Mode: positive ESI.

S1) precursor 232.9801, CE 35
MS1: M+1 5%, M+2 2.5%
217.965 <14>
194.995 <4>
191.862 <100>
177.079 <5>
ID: Reads as inorganic or metal-containing ion. A better scan would help confirm this. Elutes at 1077 s.

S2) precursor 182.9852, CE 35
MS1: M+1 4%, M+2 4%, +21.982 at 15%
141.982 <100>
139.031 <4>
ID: Reads as inorganic or metal-containing ion. Elutes at 1077 s.

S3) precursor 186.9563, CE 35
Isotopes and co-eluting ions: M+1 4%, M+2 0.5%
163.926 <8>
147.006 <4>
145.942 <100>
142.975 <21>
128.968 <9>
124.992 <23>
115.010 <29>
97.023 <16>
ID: Reads as inorganic or metal-containing ion. A better scan would help confirm this. Elutes at 1078 s.

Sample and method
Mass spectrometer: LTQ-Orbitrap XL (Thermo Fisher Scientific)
Sample metadata: a blank or control run
Dataset: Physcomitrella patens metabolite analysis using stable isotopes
